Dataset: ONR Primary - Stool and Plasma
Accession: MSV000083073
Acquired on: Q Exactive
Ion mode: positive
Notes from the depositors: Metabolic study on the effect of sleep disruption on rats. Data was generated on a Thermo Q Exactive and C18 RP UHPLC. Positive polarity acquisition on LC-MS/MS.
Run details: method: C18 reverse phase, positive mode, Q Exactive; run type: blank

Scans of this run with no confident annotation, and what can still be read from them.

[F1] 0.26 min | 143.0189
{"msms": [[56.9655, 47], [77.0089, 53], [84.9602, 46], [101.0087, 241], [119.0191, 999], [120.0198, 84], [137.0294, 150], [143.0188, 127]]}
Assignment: Probably not a sample metabolite as such: magnesium adduct ion, MgC4H7O4+. (p = 0.52)

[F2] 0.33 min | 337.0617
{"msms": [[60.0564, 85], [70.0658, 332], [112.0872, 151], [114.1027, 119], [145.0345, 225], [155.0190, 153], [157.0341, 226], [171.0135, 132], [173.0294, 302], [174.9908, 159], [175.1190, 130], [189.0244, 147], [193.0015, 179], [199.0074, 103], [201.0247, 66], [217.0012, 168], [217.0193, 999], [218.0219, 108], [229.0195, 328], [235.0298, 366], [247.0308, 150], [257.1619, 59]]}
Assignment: By mass alone: 114.1027 C5H12N3+, 112.0872 C5H10N3+. No confident formula. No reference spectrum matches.

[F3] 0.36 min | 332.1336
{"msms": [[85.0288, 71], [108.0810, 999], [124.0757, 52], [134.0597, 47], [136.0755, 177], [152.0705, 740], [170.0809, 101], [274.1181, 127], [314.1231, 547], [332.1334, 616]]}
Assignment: [M+H]+ of C14H21NO8; a weak lead is Pyridoxine + O-Hex, Cc1ncc(COC2OC(CO)C(O)C(O)C2O)c(CO)c1O or something close to it. Class: Pyridines and derivatives. (p = 0.67).
Chance of each structure for C14H21NO8 [M+H]+: 24% Pyridoxine + O-Hex, Cc1ncc(COC2OC(CO)C(O)C(O)C2O)c(CO)c1O | 6% Cc1ncc(COCC2OC(O)C(O)C(O)C2O)c(CO)c1O | 4% Cc1ncc(COC2(CO)OC(CO)C(O)C2O)c(CO)c1O | 66% not listed
Fragment ions: 85.0288 C4H5O2+ | 108.0810 C7H10N+ | 124.0757 C7H10NO+ | 134.0597 C8H8NO+ | 136.0755 C8H10NO+ | 152.0705 C8H10NO2+ | 170.0809 C8H12NO3+ | 314.1231 C14H20NO7+ (H2O lost) | 332.1334 C14H22NO8+ precursor

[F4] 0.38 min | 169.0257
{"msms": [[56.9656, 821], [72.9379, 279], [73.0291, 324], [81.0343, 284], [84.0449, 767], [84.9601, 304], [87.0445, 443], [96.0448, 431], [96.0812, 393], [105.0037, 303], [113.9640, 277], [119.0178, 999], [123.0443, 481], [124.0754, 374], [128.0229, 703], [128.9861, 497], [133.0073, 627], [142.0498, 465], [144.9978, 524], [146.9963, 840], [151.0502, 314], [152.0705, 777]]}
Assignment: By mass alone: 87.0445 C4H7O2+. No confident formula. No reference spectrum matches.

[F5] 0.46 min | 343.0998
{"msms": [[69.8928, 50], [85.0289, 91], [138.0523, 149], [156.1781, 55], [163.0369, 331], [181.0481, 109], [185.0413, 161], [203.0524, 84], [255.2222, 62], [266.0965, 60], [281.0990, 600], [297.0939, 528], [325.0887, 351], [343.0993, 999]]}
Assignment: C13H20NaO9+; most likely C13H20O9 as [M+Na]+. No structure assigned.

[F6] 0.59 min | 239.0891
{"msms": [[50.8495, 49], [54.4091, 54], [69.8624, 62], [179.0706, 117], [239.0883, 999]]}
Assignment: Tentative composition C10H16NaO5+. Another ion of the same compound would help confirm this.

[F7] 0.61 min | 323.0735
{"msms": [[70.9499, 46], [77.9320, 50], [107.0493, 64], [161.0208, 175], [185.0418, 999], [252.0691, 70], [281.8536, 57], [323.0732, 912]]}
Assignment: C13H16NaO8+; most likely C13H16O8 as [M+Na]+. No structure assigned. (p = 0.76).
Chance of each structure for C13H16O8 [M+Na]+: 7% 1-(4-Hydroxybenzoyl)glucose, O=C(OC1OC(CO)C(O)C(O)C1O)c1ccc(O)cc1 | 5% O=C(O)c1cccc(OC2OC(CO)C(O)C(O)C2O)c1 | 4% Benzoic acid + 1O, O-Hex, O=C(O)c1ccccc1OC1OC(CO)C(O)C(O)C1O | 84% not listed
Fragment ions: 107.0493 C7H7O+ | 161.0208 C7H6NaO3+ | 185.0418 C6H10NaO5+ | 323.0732 C13H16NaO8+ precursor

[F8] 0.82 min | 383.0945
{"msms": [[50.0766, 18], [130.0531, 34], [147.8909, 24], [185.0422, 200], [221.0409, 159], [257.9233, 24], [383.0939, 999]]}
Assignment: Tentative composition C15H20NaO10+.

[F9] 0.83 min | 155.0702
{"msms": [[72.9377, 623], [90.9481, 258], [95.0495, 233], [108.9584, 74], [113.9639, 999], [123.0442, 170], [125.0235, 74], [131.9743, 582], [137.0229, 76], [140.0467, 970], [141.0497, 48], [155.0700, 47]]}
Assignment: C8H11O3+; most likely C8H10O3 as [M+H]+. No structure assigned. Some main peaks are unassigned, so the spectrum may be mixed.

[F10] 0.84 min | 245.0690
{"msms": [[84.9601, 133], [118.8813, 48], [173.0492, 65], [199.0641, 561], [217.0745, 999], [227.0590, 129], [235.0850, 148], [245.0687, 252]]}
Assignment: Reads as metal adduct ion. (p = 0.85)

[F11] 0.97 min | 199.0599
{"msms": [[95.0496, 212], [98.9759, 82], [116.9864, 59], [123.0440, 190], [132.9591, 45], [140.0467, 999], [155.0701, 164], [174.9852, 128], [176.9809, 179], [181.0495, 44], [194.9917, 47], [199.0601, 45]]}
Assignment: [M+H]+ of C9H10O5, probably Syringic acid, COc1cc(C(=O)O)cc(OC)c1O. Class: Benzene and substituted derivatives. This scan alone may not settle the call. (p = 0.76).
Chance of each structure for C9H10O5 [M+H]+: 76% Syringic acid, COc1cc(C(=O)O)cc(OC)c1O | 24% not listed
Fragment ions: 95.0496 C6H7O+ | 123.0440 C7H7O2+ (C2H4O3 lost) | 140.0467 C7H8O3+• | 155.0701 C8H11O3+ (CO2 lost) | 181.0495 C9H9O4+ (H2O lost) | 199.0601 C9H11O5+ precursor

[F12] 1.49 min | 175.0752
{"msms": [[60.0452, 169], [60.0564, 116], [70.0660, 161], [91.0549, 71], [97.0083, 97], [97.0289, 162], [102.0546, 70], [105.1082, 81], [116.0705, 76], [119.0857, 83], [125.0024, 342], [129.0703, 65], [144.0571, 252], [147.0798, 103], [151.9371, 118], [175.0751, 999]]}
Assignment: Mass differences fit CO to 147.0798, CH2O2 to 129.0703, C6H6 to 97.0289. By mass alone: 129.0703 C10H9+, 119.0857 C9H11+, 97.0289 C5H5O2+, 91.0549 C7H7+. No confident formula. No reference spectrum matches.

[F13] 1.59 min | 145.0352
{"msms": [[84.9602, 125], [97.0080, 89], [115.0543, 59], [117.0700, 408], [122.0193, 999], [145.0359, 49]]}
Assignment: No confident formula. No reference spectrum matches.

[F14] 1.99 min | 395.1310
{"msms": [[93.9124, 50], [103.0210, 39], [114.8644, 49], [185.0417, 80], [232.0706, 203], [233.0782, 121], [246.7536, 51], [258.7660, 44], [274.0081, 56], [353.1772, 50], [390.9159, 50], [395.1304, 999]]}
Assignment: [M+Na]+ of C17H24O9; a weak lead is Syringin, COc1cc(C=CCO)cc(OC)c1OC1OC(CO)C(O)C(O)C1O or something close to it. (p = 0.66).
Chance of each structure for C17H24O9 [M+Na]+: 37% Syringin, COc1cc(C=CCO)cc(OC)c1OC1OC(CO)C(O)C(O)C1O | 5% COc1cc(C=CCO)c(OC)c(OC2OC(CO)C(O)C(O)C2O)c1 | 4% COc1cc(C=CCO)cc(CO)c1OC1OC(CO)C(O)C(O)C1O | 3% COc1ccc(C=CCO)c(OC)c1OC1OC(CO)C(O)C(O)C1O | 51% not listed
Fragment ions: 185.0417 C6H10NaO5+ | 232.0706 C11H13NaO4+• | 233.0782 C11H14NaO4+ | 395.1304 C17H24NaO9+ precursor

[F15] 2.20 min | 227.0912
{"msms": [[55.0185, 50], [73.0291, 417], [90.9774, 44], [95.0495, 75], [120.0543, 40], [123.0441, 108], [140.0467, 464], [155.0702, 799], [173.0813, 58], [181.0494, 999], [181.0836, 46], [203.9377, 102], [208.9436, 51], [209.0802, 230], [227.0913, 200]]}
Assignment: [M+H]+ of C11H14O5, probably COc1cc(C(=O)CCO)cc(OC)c1O. Class: Organooxygen compounds. (p = 0.73).
Chance of each structure for C11H14O5 [M+H]+: 73% COc1cc(C(=O)CCO)cc(OC)c1O | 27% not listed
Fragment ions: 55.0185 C3H3O+ | 73.0291 C3H5O2+ | 95.0495 C6H7O+ | 123.0441 C7H7O2+ | 140.0467 C7H8O3+• | 155.0702 C8H11O3+ (C3H4O2 lost) | 173.0813 C8H13O4+ (C3H2O lost) | 181.0494 C9H9O4+ (C2H6O lost) | 227.0913 C11H15O5+ precursor

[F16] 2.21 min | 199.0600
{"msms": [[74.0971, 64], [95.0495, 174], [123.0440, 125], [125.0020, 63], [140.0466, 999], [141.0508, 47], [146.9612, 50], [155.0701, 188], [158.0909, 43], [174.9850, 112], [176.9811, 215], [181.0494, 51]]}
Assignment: [M+H]+ of C9H10O5, probably Syringic acid, COc1cc(C(=O)O)cc(OC)c1O. Class: Benzene and substituted derivatives. (p = 0.79).
Chance of each structure for C9H10O5 [M+H]+: 79% Syringic acid, COc1cc(C(=O)O)cc(OC)c1O | 21% not listed
Fragment ions: 95.0495 C6H7O+ | 123.0440 C7H7O2+ (C2H4O3 lost) | 140.0466 C7H8O3+• | 155.0701 C8H11O3+ (CO2 lost) | 181.0494 C9H9O4+ (H2O lost)

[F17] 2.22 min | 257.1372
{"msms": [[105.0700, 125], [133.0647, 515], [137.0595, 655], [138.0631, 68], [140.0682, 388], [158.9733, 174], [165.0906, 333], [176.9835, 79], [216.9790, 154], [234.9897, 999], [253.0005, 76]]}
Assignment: By mass alone: 105.0700 C8H9+. No confident formula. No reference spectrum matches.

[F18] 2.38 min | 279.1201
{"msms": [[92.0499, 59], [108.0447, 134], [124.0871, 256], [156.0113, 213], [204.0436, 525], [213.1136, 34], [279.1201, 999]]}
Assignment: Ion formula C13H20NaO5+; adduct and structure open. Another ion of the same compound would help confirm this.

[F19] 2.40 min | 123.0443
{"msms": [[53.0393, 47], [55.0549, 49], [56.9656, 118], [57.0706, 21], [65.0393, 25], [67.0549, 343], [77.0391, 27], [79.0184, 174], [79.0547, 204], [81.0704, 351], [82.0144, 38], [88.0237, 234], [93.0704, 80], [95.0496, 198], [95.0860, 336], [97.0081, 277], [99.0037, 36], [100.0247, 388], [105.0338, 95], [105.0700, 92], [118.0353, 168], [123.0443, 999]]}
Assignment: Ion formula C7H7O2+; adduct and structure open.

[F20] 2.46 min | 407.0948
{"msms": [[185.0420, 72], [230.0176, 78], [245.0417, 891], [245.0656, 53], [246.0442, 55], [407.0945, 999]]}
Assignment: [M+Na]+ of C17H20O10; probably Calycanthoside, COc1cc2ccc(=O)oc2c(OC)c1OC1OC(CO)C(O)C(O)C1O or a near isomer. (p = 0.83).
Chance of each structure for C17H20O10 [M+Na]+: 17% Calycanthoside, COc1cc2ccc(=O)oc2c(OC)c1OC1OC(CO)C(O)C(O)C1O | 4% Tomenin, COc1cc2oc(=O)ccc2c(OC2OC(CO)C(O)C(O)C2O)c1OC | 3% COc1cc2ccc(=O)oc2c(OC2OC(CO)C(O)C(O)C2O)c1OC | 3% Mandshurin, COc1cc2oc(=O)ccc2c(OC)c1OC1OC(CO)C(O)C(O)C1O | 73% not listed
Fragment ions: 185.0420 C6H10NaO5+ | 245.0417 C11H10NaO5+ | 245.0656 C10H13O7+ | 407.0945 C17H20NaO10+ precursor

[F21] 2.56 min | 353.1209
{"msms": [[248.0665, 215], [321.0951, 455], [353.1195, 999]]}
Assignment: Tentative composition C15H22NaO8+. (p = 0.87).
Fragment ions: 248.0665 C11H13NaO5+• | 321.0951 C14H18NaO7+ (CH4O lost) | 353.1195 C15H22NaO8+ precursor

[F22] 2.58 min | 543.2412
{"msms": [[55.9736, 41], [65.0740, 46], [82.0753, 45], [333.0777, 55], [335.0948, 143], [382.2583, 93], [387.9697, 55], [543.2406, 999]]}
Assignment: Tentative composition C24H40NaO12+.
